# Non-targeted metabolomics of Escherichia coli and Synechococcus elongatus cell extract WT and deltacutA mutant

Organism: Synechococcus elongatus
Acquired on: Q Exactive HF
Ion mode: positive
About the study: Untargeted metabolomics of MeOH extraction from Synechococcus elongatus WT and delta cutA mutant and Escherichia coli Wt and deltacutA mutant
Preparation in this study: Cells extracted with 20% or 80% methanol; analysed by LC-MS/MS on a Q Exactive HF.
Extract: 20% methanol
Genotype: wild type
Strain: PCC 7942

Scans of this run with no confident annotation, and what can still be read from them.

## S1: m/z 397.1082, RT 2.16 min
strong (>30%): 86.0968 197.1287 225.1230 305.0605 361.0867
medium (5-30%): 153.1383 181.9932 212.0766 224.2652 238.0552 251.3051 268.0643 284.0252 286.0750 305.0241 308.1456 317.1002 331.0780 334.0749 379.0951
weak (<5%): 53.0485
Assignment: Neutral losses: 2 H2O to 361.0867. Fragments with one fitting formula: 86.0968 C5H12N+. Commonly read as 86.0968 (leucine or isoleucine immonium), though other structures fit. No formula scored well. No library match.

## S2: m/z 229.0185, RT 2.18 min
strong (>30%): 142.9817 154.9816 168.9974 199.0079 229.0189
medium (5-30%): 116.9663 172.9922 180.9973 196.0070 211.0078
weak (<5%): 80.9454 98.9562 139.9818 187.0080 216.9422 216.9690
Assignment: Neutral losses: H2O to 211.0078, CH2O to 199.0079, C2H4O2 to 168.9974. No formula scored well. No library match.

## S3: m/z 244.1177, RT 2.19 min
strong (>30%): 69.0704 [C5H9+ (C6H9NO5 lost)] 130.0499 [C5H8NO3+ (C6H10O2 lost)] 198.1123 [C10H16NO3+ (CH2O2 lost)] 244.1176 [C11H18NO5+ (precursor)]
medium (5-30%): 73.0653 [C4H9O+ (C7H9NO4 lost)] 85.0288 [C4H5O2+ (C7H13NO3 lost)] 86.0968 [C5H12N+ (C6H6O5 lost)] 115.0756 [C6H11O2+ (C5H7NO3 lost)] 142.0498 [C6H8NO3+ (C5H10O2 lost)]
weak (<5%): 84.0449 [C4H6NO+ (C7H12O4 lost)] 97.0652 [C6H9O+ (C5H9NO4 lost)] 102.0552 [C4H8NO2+ (C7H10O3 lost)] 156.0654 [C7H10NO3+ (C4H8O2 lost)]
Assignment: C11H18NO5+; most likely C11H17NO5 as [M+H]+. No structure assigned. Likely class: Carboxylic acids and derivatives.

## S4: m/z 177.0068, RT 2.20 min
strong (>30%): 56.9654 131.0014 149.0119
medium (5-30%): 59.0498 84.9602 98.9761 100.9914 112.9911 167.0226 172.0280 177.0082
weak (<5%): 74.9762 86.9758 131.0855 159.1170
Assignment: Reads as calcium adduct ion (CaC4H9O5+).

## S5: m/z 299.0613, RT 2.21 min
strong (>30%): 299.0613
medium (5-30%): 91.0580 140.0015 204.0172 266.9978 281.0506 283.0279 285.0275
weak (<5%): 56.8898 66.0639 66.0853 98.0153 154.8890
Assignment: Likely metal adduct ion.

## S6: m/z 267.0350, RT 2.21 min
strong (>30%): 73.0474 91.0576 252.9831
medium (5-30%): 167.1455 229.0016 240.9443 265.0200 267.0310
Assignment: Likely siloxane background ion. A better scan would help confirm this.

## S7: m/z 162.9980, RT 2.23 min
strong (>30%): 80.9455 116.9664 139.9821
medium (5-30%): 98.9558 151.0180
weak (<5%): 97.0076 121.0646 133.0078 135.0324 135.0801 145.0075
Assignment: Likely inorganic or metal-containing ion.

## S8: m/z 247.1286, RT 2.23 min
strong (>30%): 72.0813 [C4H10N+ valine immonium] 84.0449 [C4H6NO+ (C6H13NO4 lost)] 118.0863 [C5H12NO2+ (piece *NC(C(=O)O)C(C)C)]
medium (5-30%): 130.0500 [C5H8NO3+ (piece *C(=O)CCC(N)C(=O)O)] 156.1019 [C8H14NO2+ (C2H5NO3 lost)] 184.0966 [C9H14NO3+ (CH5NO2 lost)] 230.1019 [C10H16NO5+ (NH3 lost)] 247.1290 [C10H19N2O5+ (precursor)]
weak (<5%): 55.0549 220.7787 220.7985
Assignment: [M+H]+ of C10H18N2O5, probably gamma-glutamylvaline, CC(C)C(NC(=O)CCC(N)C(=O)O)C(=O)O. Likely class: Carboxylic acids and derivatives.
Ranked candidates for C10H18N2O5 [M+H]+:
0.71 gamma-glutamylvaline, CC(C)C(NC(=O)CCC(N)C(=O)O)C(=O)O
0.04 2-amino-5-[[(1S)-1-carboxybutyl]amino]-5-oxopentanoic acid, CCCC(NC(=O)CCC(N)C(=O)O)C(=O)O
0.25 other

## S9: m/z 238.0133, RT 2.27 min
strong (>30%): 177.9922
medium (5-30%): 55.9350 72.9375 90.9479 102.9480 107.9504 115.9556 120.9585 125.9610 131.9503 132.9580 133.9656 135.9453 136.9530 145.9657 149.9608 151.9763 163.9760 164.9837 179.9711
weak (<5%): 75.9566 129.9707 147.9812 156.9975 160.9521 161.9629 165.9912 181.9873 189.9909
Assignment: Likely inorganic or metal-containing ion.

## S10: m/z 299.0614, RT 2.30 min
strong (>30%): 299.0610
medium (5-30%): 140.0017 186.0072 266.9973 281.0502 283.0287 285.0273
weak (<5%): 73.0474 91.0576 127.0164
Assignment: Likely metal adduct ion.

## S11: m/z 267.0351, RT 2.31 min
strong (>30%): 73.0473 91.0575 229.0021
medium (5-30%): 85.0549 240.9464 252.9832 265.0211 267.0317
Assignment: Likely siloxane background ion. A better scan would help confirm this.

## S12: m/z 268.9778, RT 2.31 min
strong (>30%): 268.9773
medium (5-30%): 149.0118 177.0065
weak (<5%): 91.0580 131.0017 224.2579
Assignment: Likely siloxane background ion. A better scan would help confirm this.

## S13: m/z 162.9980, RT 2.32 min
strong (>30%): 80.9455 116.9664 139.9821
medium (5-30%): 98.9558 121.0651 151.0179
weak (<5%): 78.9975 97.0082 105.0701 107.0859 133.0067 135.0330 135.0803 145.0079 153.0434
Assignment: Likely inorganic or metal-containing ion. A better scan would help confirm this.

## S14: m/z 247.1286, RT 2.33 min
strong (>30%): 72.0813 [C4H10N+ valine immonium] 84.0448 [C4H6NO+ (C6H13NO4 lost)] 118.0863 [C5H12NO2+ (piece *NC(C(=O)O)C(C)C)]
medium (5-30%): 130.0498 [C5H8NO3+ (piece *C(=O)CCC(N)C(=O)O)] 156.1018 [C8H14NO2+ (C2H5NO3 lost)] 184.0963 [C9H14NO3+ (CH5NO2 lost)] 230.1017 [C10H16NO5+ (NH3 lost)] 247.1288 [C10H19N2O5+ (precursor)]
weak (<5%): 56.0501 88.8637 233.8987
Assignment: [M+H]+ of C10H18N2O5, probably gamma-glutamylvaline, CC(C)C(NC(=O)CCC(N)C(=O)O)C(=O)O. Likely class: Carboxylic acids and derivatives.
Ranked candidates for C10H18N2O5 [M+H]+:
0.71 gamma-glutamylvaline, CC(C)C(NC(=O)CCC(N)C(=O)O)C(=O)O
0.04 2-amino-5-[[(1S)-1-carboxybutyl]amino]-5-oxopentanoic acid, CCCC(NC(=O)CCC(N)C(=O)O)C(=O)O
0.25 other

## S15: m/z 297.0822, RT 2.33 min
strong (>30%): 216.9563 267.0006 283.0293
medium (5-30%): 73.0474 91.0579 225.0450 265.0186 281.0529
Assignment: Reads as iron adduct ion (FeC10H25O4S+).

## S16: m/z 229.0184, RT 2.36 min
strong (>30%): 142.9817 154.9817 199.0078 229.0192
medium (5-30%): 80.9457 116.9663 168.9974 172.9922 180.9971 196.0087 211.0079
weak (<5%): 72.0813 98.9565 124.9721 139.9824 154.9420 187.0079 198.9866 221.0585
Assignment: Neutral losses: H2O to 211.0079, CH2O to 199.0078, C2H4O2 to 168.9974. No formula scored well. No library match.
